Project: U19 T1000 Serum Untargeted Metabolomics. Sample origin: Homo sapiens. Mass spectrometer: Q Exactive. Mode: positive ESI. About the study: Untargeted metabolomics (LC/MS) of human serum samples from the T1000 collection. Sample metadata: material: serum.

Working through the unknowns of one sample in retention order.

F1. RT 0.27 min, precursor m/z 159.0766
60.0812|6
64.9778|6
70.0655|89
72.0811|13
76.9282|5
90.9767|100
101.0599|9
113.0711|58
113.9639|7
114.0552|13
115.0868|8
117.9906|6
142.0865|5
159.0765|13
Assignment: Ion C6H11N2O3+, likely [M+H]+ of C6H10N2O3; structure open. Likely class: Carboxylic acids and derivatives.
Peak assignments: 159.0765: precursor | 115.0868: C5H11N2O+ loss of CO2 | 114.0552: C5H8NO2+ loss of CH3NO | 113.0711: C5H9N2O+ loss of CH2O2 | 101.0599: C5H9O2+ loss of CH2N2O | 72.0811: C4H10N+ loss of C2HNO3 | 70.0655: C4H8N+ loss of C2H3NO3 | 60.0812: C3H10N+ loss of C3HNO3

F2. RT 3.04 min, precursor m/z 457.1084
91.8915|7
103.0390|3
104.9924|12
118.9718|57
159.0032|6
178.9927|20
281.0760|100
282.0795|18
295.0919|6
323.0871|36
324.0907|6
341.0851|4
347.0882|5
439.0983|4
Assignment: Mass differences fit C6H8O6 to 281.0760. Tentative formulas, best first: C20H26O8PS+, score 0.12.

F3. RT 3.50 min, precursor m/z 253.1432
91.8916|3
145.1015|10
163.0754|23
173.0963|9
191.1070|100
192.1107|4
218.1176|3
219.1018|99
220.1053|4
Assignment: Small ions: 145.1015 C11H13+. Tentative formulas, best first: C14H21O4+, score 0.45.

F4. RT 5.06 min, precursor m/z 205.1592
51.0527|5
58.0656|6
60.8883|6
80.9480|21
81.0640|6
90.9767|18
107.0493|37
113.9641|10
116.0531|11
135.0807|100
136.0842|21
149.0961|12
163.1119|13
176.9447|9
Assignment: Ion formula probably C14H21O+. This spectrum alone may not be enough to confirm it.
Peak assignments: 163.1119: C11H15O+ loss of C3H6 | 149.0961: C10H13O+ loss of C4H8 | 135.0807: C9H11O+ loss of C5H10 | 107.0493: C7H7O+ loss of C7H14
